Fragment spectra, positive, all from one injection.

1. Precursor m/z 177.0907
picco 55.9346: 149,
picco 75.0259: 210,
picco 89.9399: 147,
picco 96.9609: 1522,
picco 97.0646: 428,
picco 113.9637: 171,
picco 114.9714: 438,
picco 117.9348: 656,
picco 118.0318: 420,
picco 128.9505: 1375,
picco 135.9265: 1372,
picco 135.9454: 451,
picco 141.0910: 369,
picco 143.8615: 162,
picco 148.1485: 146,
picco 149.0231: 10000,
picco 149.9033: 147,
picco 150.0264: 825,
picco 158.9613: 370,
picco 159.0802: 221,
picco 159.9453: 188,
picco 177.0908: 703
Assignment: Ion formula probably C11H13O2+. Possibly formed in the source. Some main peaks are unassigned, so the spectrum may be mixed. Eluted at 2.4 min.

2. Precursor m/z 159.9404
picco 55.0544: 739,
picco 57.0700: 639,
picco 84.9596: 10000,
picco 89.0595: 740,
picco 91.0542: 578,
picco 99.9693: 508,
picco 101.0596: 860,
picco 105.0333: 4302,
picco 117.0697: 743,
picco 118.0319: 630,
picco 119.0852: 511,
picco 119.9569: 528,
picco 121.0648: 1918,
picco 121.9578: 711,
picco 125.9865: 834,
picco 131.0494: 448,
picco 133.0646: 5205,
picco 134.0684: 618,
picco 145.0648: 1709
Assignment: No confident formula. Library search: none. Eluted at 8.9 min.

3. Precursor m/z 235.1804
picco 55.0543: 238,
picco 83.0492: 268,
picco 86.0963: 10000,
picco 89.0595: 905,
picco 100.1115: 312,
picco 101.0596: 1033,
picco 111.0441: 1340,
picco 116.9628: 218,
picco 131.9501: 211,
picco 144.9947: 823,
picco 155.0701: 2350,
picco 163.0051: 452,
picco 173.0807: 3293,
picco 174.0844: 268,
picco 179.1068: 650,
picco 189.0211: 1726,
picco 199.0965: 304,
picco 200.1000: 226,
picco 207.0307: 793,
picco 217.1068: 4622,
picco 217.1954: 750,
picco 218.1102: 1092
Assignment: Likely formula C14H22N2O ([M+H]+, ion C14H23N2O+). Some main peaks are unassigned, so the spectrum may be mixed. Eluted at 2.6 min.

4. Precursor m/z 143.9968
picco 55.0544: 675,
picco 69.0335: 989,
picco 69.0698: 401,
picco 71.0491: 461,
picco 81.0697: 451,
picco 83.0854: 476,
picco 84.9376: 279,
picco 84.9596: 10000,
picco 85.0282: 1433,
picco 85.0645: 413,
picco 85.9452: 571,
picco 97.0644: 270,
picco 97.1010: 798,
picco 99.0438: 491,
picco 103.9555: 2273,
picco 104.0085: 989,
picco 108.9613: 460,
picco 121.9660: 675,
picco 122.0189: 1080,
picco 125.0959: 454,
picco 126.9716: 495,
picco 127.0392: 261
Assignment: Fragments with one fitting formula: 69.0335 C4H5O+. No confident formula. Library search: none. Eluted at 1.6 min.

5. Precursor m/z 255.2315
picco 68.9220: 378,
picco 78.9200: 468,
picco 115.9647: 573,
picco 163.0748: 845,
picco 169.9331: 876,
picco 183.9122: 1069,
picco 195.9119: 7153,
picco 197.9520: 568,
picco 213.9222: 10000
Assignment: Reads as inorganic or metal-containing ion. Confidence 0.80. Eluted at 4.9 min.

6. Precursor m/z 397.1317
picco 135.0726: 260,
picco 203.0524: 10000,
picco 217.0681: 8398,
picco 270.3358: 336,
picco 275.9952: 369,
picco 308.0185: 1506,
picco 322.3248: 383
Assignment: Losses from the precursor: C6H12O6 to 217.0681. Ranked ion formulas (unconfirmed): C13H26NaO12+ 0.22; C19H25O7S+ 0.21. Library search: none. Eluted at 1.5 min.

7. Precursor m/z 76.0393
picco 56.8510: 292,
picco 56.9650: 2578,
picco 58.0290: 5845 C2H4NO+ (loss of H2O),
picco 59.0488: 316,
picco 60.0444: 1785,
picco 76.0393: 10000 C2H6NO2+ precursor
Assignment: [M+H]+ of C2H5NO2, probably Glycine, NCC(=O)O. Confidence 0.82. Eluted at 1.6 min.
Ranked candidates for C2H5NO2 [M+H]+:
  Glycine, NCC(=O)O (0.82)
  2-hydroxyacetamide, NC(=O)CO (0.04)
  none of these (0.14)

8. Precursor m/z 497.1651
picco 55.9382: 547,
picco 98.8758: 686,
picco 107.0489: 4749 C7H7O+,
picco 151.0387: 10000 C8H7O3+,
picco 169.0497: 1158 C8H9O4+,
picco 185.0810: 1522 C9H13O4+,
picco 242.0758: 720,
picco 314.9280: 770,
picco 443.5237: 922,
picco 463.1887: 850
Assignment: Ion formula probably C23H29O12+. Confidence 0.85. Eluted at 9.5 min.
Ranked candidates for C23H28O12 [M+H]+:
  COc1cc(C(=O)OCC2OC(Oc3cc(OC)c(OC)c(OC)c3)C(O)C(O)C2O)ccc1O (0.27)
  none of these (0.73)

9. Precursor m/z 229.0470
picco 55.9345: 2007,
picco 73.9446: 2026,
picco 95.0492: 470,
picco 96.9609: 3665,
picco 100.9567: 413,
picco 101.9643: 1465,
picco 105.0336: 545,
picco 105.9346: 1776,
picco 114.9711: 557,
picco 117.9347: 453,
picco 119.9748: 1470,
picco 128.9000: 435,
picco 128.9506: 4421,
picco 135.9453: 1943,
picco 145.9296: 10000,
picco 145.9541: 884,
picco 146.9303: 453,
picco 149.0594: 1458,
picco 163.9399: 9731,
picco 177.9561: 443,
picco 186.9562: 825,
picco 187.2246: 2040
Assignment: Reads as inorganic or metal-containing ion. Confidence 0.80. Eluted at 9.6 min.

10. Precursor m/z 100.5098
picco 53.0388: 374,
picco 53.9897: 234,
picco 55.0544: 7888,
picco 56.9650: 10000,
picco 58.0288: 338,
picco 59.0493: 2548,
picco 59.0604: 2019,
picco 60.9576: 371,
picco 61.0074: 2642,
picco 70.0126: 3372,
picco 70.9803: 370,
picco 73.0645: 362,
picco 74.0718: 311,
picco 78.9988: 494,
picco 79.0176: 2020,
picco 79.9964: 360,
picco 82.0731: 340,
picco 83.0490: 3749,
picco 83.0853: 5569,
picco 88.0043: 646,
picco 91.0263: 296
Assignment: No confident formula. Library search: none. Eluted at 8.1 min.

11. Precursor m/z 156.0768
picco 56.9649: 425,
picco 67.0542: 565 C5H7+ (loss of CH3N3O2),
picco 69.0448: 1373 C3H5N2+ (loss of C3H5NO2),
picco 69.0699: 813 C5H9+ (loss of CHN3O2),
picco 72.9370: 953,
picco 73.0759: 1190 C3H9N2+ (loss of C3HNO2),
picco 74.9375: 558,
picco 79.0540: 143,
picco 81.0697: 468,
picco 93.0698: 641,
picco 95.0856: 652,
picco 97.0397: 146,
picco 97.0647: 382,
picco 101.0708: 10000 C4H9N2O+ (loss of C2HNO),
picco 102.0742: 464,
picco 109.1012: 373,
picco 111.0805: 329,
picco 113.9637: 1859,
picco 115.9640: 2615,
picco 121.1013: 294,
picco 139.0025: 142,
picco 139.1117: 313
Assignment: Likely formula C6H9N3O2 ([M+H]+, ion C6H10N3O2+). Confidence 0.82. Eluted at 1.7 min.

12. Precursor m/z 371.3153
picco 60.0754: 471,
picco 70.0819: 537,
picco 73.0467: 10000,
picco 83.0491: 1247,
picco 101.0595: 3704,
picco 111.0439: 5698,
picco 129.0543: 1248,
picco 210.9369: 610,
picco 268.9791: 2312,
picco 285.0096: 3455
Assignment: Reads as siloxane background ion. Confidence 0.95. Eluted at 5.0 min.

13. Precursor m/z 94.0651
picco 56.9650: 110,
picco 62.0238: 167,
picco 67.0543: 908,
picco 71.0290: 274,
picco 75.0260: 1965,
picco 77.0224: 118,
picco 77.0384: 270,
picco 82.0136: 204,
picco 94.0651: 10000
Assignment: Composition C6H8N+; not identified further. Eluted at 6.3 min.

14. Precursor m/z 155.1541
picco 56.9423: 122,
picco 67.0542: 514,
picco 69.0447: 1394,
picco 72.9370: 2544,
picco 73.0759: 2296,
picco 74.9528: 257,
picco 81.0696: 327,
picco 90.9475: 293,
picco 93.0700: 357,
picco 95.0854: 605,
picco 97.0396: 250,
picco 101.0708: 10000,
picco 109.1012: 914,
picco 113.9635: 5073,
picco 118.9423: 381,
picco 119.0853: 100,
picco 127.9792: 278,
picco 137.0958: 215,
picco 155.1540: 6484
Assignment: Fragments with one fitting formula: 109.1012 C8H13+, 95.0854 C7H11+, 73.0759 C3H9N2+, 69.0447 C3H5N2+, 67.0542 C5H7+. No confident formula. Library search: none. Eluted at 1.7 min.

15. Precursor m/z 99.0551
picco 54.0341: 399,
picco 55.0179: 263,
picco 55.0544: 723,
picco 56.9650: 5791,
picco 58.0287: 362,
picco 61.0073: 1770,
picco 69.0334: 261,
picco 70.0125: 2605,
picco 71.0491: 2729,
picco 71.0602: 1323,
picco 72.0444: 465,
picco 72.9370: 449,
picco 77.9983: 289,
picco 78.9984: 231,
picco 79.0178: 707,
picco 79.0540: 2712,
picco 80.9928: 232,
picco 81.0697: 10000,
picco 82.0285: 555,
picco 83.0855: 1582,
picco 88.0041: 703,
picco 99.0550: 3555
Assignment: Likely formula C4H6N2O ([M+H]+, ion C4H7N2O+). Some main peaks are unassigned, so the spectrum may be mixed. Eluted at 2.4 min.

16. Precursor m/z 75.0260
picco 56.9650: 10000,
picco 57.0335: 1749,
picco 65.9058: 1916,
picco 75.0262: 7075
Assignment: Ion formula probably C3H7S+. Eluted at 5.6 min.

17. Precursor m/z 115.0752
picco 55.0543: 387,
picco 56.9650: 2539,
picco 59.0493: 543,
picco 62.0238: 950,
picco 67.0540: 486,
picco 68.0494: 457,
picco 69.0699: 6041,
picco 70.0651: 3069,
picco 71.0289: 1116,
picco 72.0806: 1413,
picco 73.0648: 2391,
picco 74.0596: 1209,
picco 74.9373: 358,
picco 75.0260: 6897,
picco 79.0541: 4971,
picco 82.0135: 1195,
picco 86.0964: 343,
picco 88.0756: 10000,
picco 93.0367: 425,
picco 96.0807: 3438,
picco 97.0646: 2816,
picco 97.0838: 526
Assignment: Losses from the precursor: H2O to 97.0646, 2 H2O to 79.0541, C2H2O to 73.0648, CH2O2 to 69.0699. Fragments with one fitting formula: 74.0596 C3H8NO+, 73.0648 C4H9O+, 70.0651 C4H8N+, 69.0699 C5H9+, 59.0493 C3H7O+. No confident formula. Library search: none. Eluted at 9.2 min.

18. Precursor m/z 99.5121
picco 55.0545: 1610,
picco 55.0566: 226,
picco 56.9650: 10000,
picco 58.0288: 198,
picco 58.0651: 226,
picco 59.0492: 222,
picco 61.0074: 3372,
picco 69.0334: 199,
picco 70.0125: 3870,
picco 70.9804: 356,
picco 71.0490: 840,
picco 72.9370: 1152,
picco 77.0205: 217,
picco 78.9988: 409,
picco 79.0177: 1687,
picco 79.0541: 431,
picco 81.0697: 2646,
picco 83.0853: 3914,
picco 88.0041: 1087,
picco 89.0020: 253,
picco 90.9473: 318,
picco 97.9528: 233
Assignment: No confident formula. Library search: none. Eluted at 8.1 min.

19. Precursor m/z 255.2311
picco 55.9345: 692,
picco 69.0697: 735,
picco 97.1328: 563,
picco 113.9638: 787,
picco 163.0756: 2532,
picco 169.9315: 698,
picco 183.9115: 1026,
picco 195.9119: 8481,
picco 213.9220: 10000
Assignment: Reads as inorganic or metal-containing ion. Confidence 0.80. Eluted at 3.7 min.

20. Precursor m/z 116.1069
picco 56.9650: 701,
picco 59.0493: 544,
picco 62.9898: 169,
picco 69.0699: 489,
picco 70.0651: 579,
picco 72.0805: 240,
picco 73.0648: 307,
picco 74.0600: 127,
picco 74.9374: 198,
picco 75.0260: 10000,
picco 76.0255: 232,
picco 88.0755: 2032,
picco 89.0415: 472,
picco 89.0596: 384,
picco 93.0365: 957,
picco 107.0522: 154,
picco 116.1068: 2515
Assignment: Composition C6H14NO+; not identified further. Some main peaks are unassigned, so the spectrum may be mixed. Eluted at 7.5 min.

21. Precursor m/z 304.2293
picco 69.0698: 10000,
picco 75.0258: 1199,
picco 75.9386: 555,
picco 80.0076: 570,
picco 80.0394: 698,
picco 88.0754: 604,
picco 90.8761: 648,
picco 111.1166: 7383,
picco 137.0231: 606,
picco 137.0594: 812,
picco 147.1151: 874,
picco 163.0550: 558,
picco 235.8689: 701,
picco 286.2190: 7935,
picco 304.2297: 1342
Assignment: Losses from the precursor: H2O to 286.2190. Ranked ion formulas (unconfirmed): C16H34NO2S+ 0.56. The first would be C16H33NO2S as [M+H]+. If C16H34NO2S+: fragments: 286.2190 C16H32NOS+, 111.1166 C8H15+, 88.0754 C4H10NO+, 75.0258 C3H7S+, 69.0698 C5H9+. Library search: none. Eluted at 9.6 min.

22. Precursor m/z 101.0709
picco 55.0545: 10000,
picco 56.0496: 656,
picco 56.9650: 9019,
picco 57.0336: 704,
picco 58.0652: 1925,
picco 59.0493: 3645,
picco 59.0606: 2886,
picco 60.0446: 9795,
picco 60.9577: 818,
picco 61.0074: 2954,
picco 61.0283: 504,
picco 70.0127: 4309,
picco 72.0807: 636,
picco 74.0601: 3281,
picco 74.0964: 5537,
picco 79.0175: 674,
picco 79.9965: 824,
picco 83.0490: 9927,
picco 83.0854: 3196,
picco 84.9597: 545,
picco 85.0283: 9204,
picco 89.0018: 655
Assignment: Composition C4H9N2O+; not identified further. Eluted at 1.7 min.

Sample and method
Listed for the study as a whole: Aspergillaceae sp., Meruliaceae sp.
Instrument: Q Exactive Plus
Preparation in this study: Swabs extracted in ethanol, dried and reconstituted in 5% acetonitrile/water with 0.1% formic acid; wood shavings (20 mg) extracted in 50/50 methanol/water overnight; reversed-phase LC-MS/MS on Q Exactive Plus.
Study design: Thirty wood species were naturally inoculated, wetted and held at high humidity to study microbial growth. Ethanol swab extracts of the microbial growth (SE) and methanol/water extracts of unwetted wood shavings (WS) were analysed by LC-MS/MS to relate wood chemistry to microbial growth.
Sample: method: reverse phase LC-MS/MS, Q Exactive Plus; material: surface swab of wetted wood coupon (microbial growth); extract: ethanol swab extract
Dataset: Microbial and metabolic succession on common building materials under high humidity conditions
Keywords: metabolomics, built environment, wood
